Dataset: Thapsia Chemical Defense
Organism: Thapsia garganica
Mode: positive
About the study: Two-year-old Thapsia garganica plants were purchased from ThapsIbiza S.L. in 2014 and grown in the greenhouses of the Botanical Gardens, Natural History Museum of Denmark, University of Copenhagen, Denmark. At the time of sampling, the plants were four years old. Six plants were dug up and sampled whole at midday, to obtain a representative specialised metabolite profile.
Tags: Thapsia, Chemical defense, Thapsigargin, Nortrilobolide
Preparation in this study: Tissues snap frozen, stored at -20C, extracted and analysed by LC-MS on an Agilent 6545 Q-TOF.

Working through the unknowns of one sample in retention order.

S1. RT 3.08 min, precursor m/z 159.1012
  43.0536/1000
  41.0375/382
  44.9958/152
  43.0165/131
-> Best ion formula, uncertain: C8H15O3+. Estimated probability 0.52.
Peak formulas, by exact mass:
  41.0375 C3H5+ (loss of C5H10O3)
  43.0536 C3H7+ (loss of C5H8O3)
  44.9958 CHO2+ (loss of C7H14O)

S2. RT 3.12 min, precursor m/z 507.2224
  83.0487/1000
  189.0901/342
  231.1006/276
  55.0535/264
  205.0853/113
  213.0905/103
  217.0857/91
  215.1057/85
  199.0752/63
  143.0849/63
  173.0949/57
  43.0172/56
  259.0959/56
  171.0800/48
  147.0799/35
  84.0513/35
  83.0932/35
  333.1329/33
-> Best ion formula, uncertain: C26H35O10+. Estimated probability 0.64.
Peak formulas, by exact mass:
  43.0172 C2H3O+
  55.0535 C4H7+
  83.0487 C5H7O+
  143.0849 C11H11+
  171.0800 C12H11O+
  173.0949 C12H13O+
  189.0901 C12H13O2+
  199.0752 C13H11O2+
  205.0853 C12H13O3+
  213.0905 C14H13O2+
  215.1057 C14H15O2+
  217.0857 C13H13O3+
  231.1006 C14H15O3+
  259.0959 C15H15O4+

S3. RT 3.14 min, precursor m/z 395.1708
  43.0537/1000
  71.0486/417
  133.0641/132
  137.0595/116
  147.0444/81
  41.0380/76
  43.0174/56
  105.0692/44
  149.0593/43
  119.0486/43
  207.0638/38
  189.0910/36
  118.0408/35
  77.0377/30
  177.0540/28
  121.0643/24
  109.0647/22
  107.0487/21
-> Ion C20H27O8+, likely [M+H]+ of C20H26O8; structure open. A better scan would help confirm this. Estimated probability 0.81.
Peak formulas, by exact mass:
  41.0380 C3H5+
  43.0174 C2H3O+
  43.0537 C3H7+
  71.0486 C4H7O+
  105.0692 C8H9+
  119.0486 C8H7O+
  133.0641 C9H9O+
  137.0595 C8H9O2+
  147.0444 C9H7O2+
  149.0593 C9H9O2+

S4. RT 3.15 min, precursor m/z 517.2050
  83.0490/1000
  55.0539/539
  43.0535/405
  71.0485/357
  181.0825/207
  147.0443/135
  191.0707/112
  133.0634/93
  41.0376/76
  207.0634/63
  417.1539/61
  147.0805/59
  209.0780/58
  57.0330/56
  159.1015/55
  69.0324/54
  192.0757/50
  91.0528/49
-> [M+Na]+ of C25H34O10; best candidate, uncertain: CC=C(C)C(=O)OC(c1cc(OC)c2c(c1)OCO2)C(C)OC(=O)C(C)(O)C(C)OC(=O)CCC. Estimated probability 0.55.
Ranked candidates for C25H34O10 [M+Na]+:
  CC=C(C)C(=O)OC(c1cc(OC)c2c(c1)OCO2)C(C)OC(=O)C(C)(O)C(C)OC(=O)CCC 55%
  none of these 45%
Peak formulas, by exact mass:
  41.0376 C3H5+
  43.0535 C3H7+
  55.0539 C4H7+
  57.0330 C3H5O+
  69.0324 C4H5O+
  71.0485 C4H7O+
  83.0490 C5H7O+
  91.0528 C7H7+
  133.0634 C9H9O+
  147.0443 C9H7O2+
  147.0805 C10H11O+
  159.1015 C8H15O3+
  181.0825 C8H14NaO3+
  191.0707 C11H11O3+
  209.0780 C9H14NaO4+

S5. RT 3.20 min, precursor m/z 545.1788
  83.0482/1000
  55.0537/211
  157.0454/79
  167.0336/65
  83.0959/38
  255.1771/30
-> Ion C26H34KO10+, likely [M+K]+ of C26H34O10; structure open. Another ion of the same compound would help confirm this. Estimated probability 0.81.
Peak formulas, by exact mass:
  55.0537 C4H7+
  83.0482 C5H7O+
  167.0336 C8H7O4+

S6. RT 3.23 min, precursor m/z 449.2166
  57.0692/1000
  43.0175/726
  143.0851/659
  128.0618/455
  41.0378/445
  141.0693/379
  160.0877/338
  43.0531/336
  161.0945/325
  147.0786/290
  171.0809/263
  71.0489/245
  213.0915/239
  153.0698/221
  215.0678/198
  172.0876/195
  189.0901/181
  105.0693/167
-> Best ion formula, uncertain: C24H33O8+. Estimated probability 0.64.
Peak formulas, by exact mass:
  41.0378 C3H5+
  43.0175 C2H3O+
  43.0531 C3H7+
  57.0692 C4H9+
  71.0489 C4H7O+
  105.0693 C8H9+
  128.0618 C10H8+•
  141.0693 C11H9+
  143.0851 C11H11+
  153.0698 C12H9+
  160.0877 C11H12O+•
  161.0945 C11H13O+
  171.0809 C12H11O+
  172.0876 C12H12O+•
  189.0901 C12H13O2+
  213.0915 C14H13O2+

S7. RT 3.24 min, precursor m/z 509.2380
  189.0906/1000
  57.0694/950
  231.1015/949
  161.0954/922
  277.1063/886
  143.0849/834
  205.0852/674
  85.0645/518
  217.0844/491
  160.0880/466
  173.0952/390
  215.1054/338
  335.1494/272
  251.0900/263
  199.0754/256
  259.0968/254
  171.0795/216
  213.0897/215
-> Best ion formula, uncertain: C26H37O10+. Estimated probability 0.61.
Peak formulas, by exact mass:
  57.0694 C4H9+
  85.0645 C5H9O+
  143.0849 C11H11+
  160.0880 C11H12O+•
  161.0954 C11H13O+
  171.0795 C12H11O+
  173.0952 C12H13O+
  189.0906 C12H13O2+
  199.0754 C13H11O2+
  205.0852 C12H13O3+
  213.0897 C14H13O2+
  215.1054 C14H15O2+
  217.0844 C13H13O3+
  231.1015 C14H15O3+
  251.0900 C13H15O5+
  259.0968 C15H15O4+
  277.1063 C15H17O5+
  335.1494 C18H23O6+ (loss of C8H14O4)

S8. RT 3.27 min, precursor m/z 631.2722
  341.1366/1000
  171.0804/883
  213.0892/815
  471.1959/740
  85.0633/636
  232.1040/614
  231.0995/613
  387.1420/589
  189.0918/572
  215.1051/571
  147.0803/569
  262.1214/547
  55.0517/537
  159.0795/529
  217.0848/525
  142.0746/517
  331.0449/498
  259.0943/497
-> Best ion formula, uncertain: C31H44NaO12+. A better scan would help confirm this. Estimated probability 0.74.
Peak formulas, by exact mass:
  147.0803 C10H11O+
  159.0795 C11H11O+
  171.0804 C12H11O+
  189.0918 C12H13O2+
  217.0848 C13H13O3+
  331.0449 C16H11O8+
  471.1959 C24H32NaO8+ (loss of C7H12O4)

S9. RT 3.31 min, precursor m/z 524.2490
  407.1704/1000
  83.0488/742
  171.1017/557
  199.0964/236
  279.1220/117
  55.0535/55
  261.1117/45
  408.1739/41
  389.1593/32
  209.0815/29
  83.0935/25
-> [M+NH4]+ of C26H34O10; best candidate, uncertain: Neohelmanthicin A, CC=C(C)C(=O)OC(c1cc(OC)c2c(c1)OCO2)C(C)OC(=O)C(C)(O)C(C)OC(=O)C(C)=CC. Estimated probability 0.53.
Ranked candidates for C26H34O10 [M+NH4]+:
  Neohelmanthicin A, CC=C(C)C(=O)OC(c1cc(OC)c2c(c1)OCO2)C(C)OC(=O)C(C)(O)C(C)OC(=O)C(C)=CC 53%
  CC=C(C)C(=O)OC(c1cc(OC)c2c(c1)OCO2)C(C)OC(=O)C(C)(OC(=O)C(C)=CC)C(C)O 4%
  none of these 43%
Peak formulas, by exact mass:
  55.0535 C4H7+
  83.0488 C5H7O+
  171.1017 C9H15O3+
  199.0964 C10H15O4+
  261.1117 C15H17O4+
  279.1220 C15H19O5+
  407.1704 C21H27O8+ (loss of C5H11NO2)

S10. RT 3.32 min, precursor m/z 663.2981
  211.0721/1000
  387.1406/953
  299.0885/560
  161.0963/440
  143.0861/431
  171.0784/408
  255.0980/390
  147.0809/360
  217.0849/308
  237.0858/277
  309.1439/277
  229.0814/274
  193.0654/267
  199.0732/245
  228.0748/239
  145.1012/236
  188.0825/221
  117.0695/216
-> Best ion formula, uncertain: C32H48NaO13+. A better scan would help confirm this. Estimated probability 0.80.
Peak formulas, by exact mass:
  117.0695 C9H9+
  143.0861 C11H11+
  145.1012 C11H13+
  147.0809 C10H11O+
  161.0963 C11H13O+
  171.0784 C10H12NaO+
  188.0825 C12H12O2+•
  193.0654 C14H9O+
  199.0732 C11H12NaO2+
  211.0721 C12H12NaO2+
  217.0849 C13H13O3+
  228.0748 C12H13NaO3+•
  229.0814 C12H14NaO3+
  255.0980 C14H16NaO3+
  309.1439 C18H22NaO3+

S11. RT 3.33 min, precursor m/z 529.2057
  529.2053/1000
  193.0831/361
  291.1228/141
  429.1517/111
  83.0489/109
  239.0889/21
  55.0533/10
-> [M+Na]+ of C26H34O10, probably Neohelmanthicin A, CC=C(C)C(=O)OC(c1cc(OC)c2c(c1)OCO2)C(C)OC(=O)C(C)(O)C(C)OC(=O)C(C)=CC. Class: Benzodioxoles. Estimated probability 0.73.
Ranked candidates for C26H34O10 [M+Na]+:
  Neohelmanthicin A, CC=C(C)C(=O)OC(c1cc(OC)c2c(c1)OCO2)C(C)OC(=O)C(C)(O)C(C)OC(=O)C(C)=CC 73%
  CC=C(C)C(=O)OC(c1cc(OC)c2c(c1)OCO2)C(C)OC(=O)C(C)(OC(=O)C(C)=CC)C(C)O 3%
  none of these 24%
Peak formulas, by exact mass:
  83.0489 C5H7O+
  193.0831 C9H14NaO3+
  239.0889 C10H16NaO5+
  291.1228 C16H19O5+
  529.2053 precursor

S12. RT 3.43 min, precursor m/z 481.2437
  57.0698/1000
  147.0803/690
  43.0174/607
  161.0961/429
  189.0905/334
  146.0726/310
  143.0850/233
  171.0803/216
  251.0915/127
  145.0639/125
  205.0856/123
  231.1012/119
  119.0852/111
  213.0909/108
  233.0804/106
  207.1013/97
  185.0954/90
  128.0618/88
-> Best ion formula, uncertain: C25H37O9+. Estimated probability 0.56.
Peak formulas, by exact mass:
  43.0174 C2H3O+
  57.0698 C4H9+
  119.0852 C9H11+
  143.0850 C11H11+
  145.0639 C10H9O+
  146.0726 C10H10O+•
  147.0803 C10H11O+
  161.0961 C11H13O+
  171.0803 C12H11O+
  185.0954 C13H13O+
  189.0905 C12H13O2+
  205.0856 C12H13O3+
  207.1013 C12H15O3+
  213.0909 C14H13O2+
  231.1012 C14H15O3+
  233.0804 C13H13O4+
  251.0915 C13H15O5+

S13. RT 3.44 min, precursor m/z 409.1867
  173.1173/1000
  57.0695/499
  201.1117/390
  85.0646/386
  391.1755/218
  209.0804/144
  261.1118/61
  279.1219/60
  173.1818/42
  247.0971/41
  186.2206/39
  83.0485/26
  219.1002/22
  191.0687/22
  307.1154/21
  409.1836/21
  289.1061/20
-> Best ion formula, uncertain: C21H29O8+. Estimated probability 0.51.
Peak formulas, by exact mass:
  57.0695 C4H9+
  85.0646 C5H9O+
  173.1173 C9H17O3+
  201.1117 C10H17O4+
  209.0804 C11H13O4+
  247.0971 C14H15O4+ (loss of C7H14O4)
  261.1118 C15H17O4+ (loss of C6H12O4)
  279.1219 C15H19O5+ (loss of C6H10O3)
  391.1755 C21H27O7+ (loss of H2O)
  409.1836 precursor

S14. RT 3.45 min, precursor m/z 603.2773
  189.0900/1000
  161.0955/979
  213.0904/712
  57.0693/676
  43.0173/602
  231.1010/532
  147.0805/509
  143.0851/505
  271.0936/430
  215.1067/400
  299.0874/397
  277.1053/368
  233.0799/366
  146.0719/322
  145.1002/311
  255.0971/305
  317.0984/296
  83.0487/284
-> Ion C30H44NaO11+, likely [M+Na]+ of C30H44O11; structure open. Estimated probability 0.82.
Ranked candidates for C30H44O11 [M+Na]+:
  CC=C(C)C(=O)OC1C(C)=C2C(C1OC(=O)CCCCCCC)C(C)(OC(C)=O)CC(O)C1(O)C2OC(=O)C1(C)O 43%
  CC=C(C)C(=O)OC1C(C)=C2C(C1OC(=O)CCCCCCC)C(C)(OC(C)=O)CC1OC(=O)C(C)(O)C1(O)C2O 8%
  none of these 49%
Peak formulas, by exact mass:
  43.0173 C2H3O+
  57.0693 C4H9+
  83.0487 C5H7O+
  143.0851 C11H11+
  145.1002 C11H13+
  146.0719 C10H10O+•
  147.0805 C10H11O+
  161.0955 C11H13O+
  189.0900 C12H13O2+
  213.0904 C14H13O2+
  215.1067 C14H15O2+
  231.1010 C14H15O3+
  233.0799 C13H13O4+
  255.0971 C14H16NaO3+
  271.0936 C14H16NaO4+
  299.0874 C15H16NaO5+
  317.0984 C15H18NaO6+

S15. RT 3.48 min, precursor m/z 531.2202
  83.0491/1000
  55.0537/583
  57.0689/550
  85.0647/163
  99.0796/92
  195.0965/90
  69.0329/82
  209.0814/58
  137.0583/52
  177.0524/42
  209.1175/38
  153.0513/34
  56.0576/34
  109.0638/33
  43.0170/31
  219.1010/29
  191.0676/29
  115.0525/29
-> Tentatively CC=C(C)C(=O)OC(c1cc(OC)c2c(c1)OCO2)C(C)OC(=O)C(C)(O)C(C)OC(=O)CC(C)C or a related isomer (C26H36O10, [M+Na]+). Class: Benzodioxoles. Estimated probability 0.52.
Ranked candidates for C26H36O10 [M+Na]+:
  CC=C(C)C(=O)OC(c1cc(OC)c2c(c1)OCO2)C(C)OC(=O)C(C)(O)C(C)OC(=O)CC(C)C 34%
  CC=C(C)C(=O)OC(c1cc(OC)c2c(c1)OCO2)C(C)OC(=O)C(C)(O)C(C)OC(=O)C(C)CC 15%
  COc1cc(C(OC(=O)C=C(C)C)C(C)OC(=O)C(C)(O)C(C)OC(=O)CC(C)C)cc2c1OCO2 5%
  none of these 46%
Peak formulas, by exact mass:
  55.0537 C4H7+
  57.0689 C4H9+
  69.0329 C4H5O+
  83.0491 C5H7O+
  85.0647 C5H9O+
  99.0796 C6H11O+
  137.0583 C8H9O2+
  177.0524 C8H10NaO3+
  209.0814 C11H13O4+

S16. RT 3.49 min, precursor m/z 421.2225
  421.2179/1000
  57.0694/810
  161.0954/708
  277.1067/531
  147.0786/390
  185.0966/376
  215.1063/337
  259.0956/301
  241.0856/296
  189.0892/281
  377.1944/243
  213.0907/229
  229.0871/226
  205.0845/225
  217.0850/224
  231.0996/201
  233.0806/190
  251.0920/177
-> Ion C23H33O7+, likely [M+H]+ of C23H32O7; structure open. Estimated probability 0.83.
Peak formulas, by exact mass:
  57.0694 C4H9+
  161.0954 C11H13O+
  185.0966 C13H13O+
  189.0892 C12H13O2+
  205.0845 C12H13O3+
  213.0907 C14H13O2+
  215.1063 C14H15O2+
  217.0850 C13H13O3+
  231.0996 C14H15O3+ (loss of C9H18O4)
  233.0806 C13H13O4+ (loss of C10H20O3)
  251.0920 C13H15O5+ (loss of C10H18O2)
  259.0956 C15H15O4+ (loss of C8H18O3)
  277.1067 C15H17O5+ (loss of C8H16O2)
  377.1944 C21H29O6+ (loss of C2H4O)
  421.2179 precursor

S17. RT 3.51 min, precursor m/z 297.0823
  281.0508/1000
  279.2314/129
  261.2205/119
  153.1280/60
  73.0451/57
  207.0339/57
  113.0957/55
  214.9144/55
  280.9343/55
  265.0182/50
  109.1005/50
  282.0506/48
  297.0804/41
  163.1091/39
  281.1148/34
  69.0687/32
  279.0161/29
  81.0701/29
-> Reads as siloxane background ion. A better scan would help confirm this. Estimated probability 0.93.

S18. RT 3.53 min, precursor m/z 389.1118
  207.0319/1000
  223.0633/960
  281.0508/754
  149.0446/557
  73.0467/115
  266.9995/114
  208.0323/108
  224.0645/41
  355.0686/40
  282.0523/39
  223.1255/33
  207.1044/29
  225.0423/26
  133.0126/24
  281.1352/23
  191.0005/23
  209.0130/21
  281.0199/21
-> Reads as siloxane background ion. Estimated probability 0.95.

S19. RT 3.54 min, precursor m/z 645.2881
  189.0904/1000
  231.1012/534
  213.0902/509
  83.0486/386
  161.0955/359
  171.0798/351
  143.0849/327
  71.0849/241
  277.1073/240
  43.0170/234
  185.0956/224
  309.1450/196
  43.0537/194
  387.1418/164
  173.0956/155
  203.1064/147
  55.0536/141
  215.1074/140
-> Tentatively thapsigargicin, CC=C(C)C(=O)OC1C(C)=C2C(C1OC(=O)CCCCC)C(C)(OC(C)=O)CC(OC(=O)CCC)C1(O)C2OC(=O)C1(C)O or a related isomer (C32H46O12, [M+Na]+). Another ion of the same compound would help confirm this. Estimated probability 0.50.
Peak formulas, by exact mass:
  43.0170 C2H3O+
  43.0537 C3H7+
  55.0536 C4H7+
  71.0849 C5H11+
  83.0486 C5H7O+
  143.0849 C11H11+
  161.0955 C11H13O+
  171.0798 C12H11O+
  173.0956 C12H13O+
  185.0956 C13H13O+
  189.0904 C12H13O2+
  203.1064 C13H15O2+
  213.0902 C14H13O2+
  215.1074 C14H15O2+
  231.1012 C14H15O3+
  277.1073 C15H17O5+
  309.1450 C18H22NaO3+

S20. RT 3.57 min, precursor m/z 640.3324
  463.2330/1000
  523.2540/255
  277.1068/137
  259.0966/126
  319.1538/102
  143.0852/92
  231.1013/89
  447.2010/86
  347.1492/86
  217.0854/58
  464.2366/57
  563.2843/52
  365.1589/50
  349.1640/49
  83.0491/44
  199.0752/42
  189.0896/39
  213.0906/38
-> Ion C32H50NO12+, likely [M+NH4]+ of C32H46O12; structure open. Estimated probability 0.81.
Ranked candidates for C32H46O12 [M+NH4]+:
  thapsigargicin, CC=C(C)C(=O)OC1C(C)=C2C(C1OC(=O)CCCCC)C(C)(OC(C)=O)CC(OC(=O)CCC)C1(O)C2OC(=O)C1(C)O 49%
  none of these 51%
Peak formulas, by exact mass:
  83.0491 C5H7O+
  143.0852 C11H11+
  199.0752 C13H11O2+
  217.0854 C13H13O3+
  231.1013 C14H15O3+
  259.0966 C15H15O4+
  277.1068 C15H17O5+
  319.1538 C18H23O5+
  347.1492 C19H23O6+
  349.1640 C19H25O6+
  365.1589 C19H25O7+
  447.2010 C24H31O8+ (loss of C8H19NO4)
  463.2330 C25H35O8+ (loss of C7H15NO4)
  523.2540 C27H39O10+ (loss of C5H11NO2)
  563.2843 C30H43O10+ (loss of C2H7NO2)

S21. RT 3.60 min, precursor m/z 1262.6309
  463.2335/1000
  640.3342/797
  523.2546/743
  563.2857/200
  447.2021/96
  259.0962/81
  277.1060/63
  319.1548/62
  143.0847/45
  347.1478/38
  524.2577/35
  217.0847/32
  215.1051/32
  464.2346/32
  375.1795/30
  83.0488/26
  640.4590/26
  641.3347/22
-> Best ion formula, uncertain: C64H96NO24+. Another ion of the same compound would help confirm this. Much of the strong signal is not assigned to this ion.

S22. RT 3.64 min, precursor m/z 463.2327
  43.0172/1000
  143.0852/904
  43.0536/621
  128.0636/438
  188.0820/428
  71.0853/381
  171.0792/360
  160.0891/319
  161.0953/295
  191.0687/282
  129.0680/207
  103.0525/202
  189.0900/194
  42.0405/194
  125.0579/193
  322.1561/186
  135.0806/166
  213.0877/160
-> Best ion formula, uncertain: C25H35O8+. A better scan would help confirm this. Estimated probability 0.81.
Peak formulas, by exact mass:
  43.0172 C2H3O+
  43.0536 C3H7+
  71.0853 C5H11+
  135.0806 C9H11O+
  143.0852 C11H11+
  161.0953 C11H13O+
  171.0792 C12H11O+
  188.0820 C12H12O2+•
  189.0900 C12H13O2+
  191.0687 C11H11O3+

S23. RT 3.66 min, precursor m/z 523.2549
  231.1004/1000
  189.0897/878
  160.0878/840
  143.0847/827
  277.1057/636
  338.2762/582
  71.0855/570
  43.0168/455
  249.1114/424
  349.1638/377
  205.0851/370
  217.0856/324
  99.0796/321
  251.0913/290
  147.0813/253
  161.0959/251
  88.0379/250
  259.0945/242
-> Best ion formula, uncertain: C27H39O10+. Estimated probability 0.72.
Peak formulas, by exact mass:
  43.0168 C2H3O+
  71.0855 C5H11+
  99.0796 C6H11O+
  143.0847 C11H11+
  160.0878 C11H12O+•
  161.0959 C11H13O+
  189.0897 C12H13O2+
  205.0851 C12H13O3+
  217.0856 C13H13O3+
  231.1004 C14H15O3+
  249.1114 C14H17O4+
  251.0913 C13H15O5+
  259.0945 C15H15O4+
  277.1057 C15H17O5+
  349.1638 C19H25O6+ (loss of C8H14O4)

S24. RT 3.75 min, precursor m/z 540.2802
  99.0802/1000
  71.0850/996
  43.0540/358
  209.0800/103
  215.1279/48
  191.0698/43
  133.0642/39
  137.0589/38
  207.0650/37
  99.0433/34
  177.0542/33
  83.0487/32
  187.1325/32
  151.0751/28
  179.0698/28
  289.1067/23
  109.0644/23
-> Tentatively Neohelmanthicin C, CC=C(C)C(=O)OC(c1cc(OC)c2c(c1)OCO2)C(C)OC(=O)C(C)(O)C(C)OC(=O)CCCCC or a related isomer (C27H38O10, [M+NH4]+). Class: Benzodioxoles. Estimated probability 0.51.
Ranked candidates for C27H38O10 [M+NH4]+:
  Neohelmanthicin C, CC=C(C)C(=O)OC(c1cc(OC)c2c(c1)OCO2)C(C)OC(=O)C(C)(O)C(C)OC(=O)CCCCC 33%
  none of these 67%
Peak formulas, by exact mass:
  43.0540 C3H7+
  71.0850 C5H11+
  99.0802 C6H11O+
  191.0698 C11H11O3+
  209.0800 C11H13O4+
  215.1279 C11H19O4+

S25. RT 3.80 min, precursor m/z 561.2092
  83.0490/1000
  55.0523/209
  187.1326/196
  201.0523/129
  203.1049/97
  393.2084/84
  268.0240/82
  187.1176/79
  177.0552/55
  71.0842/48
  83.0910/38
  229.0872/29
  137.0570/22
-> [M+K]+ of C27H38O10; best candidate, uncertain: Neohelmanthicin C, CC=C(C)C(=O)OC(c1cc(OC)c2c(c1)OCO2)C(C)OC(=O)C(C)(O)C(C)OC(=O)CCCCC. Another ion of the same compound would help confirm this. Estimated probability 0.50.
Peak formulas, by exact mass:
  71.0842 C5H11+
  83.0490 C5H7O+
  177.0552 C10H9O3+
  187.1326 C10H19O3+
  201.0523 C7H14KO4+
  203.1049 C13H15O2+
  393.2084 C18H33O9+ (loss of C9H5KO)
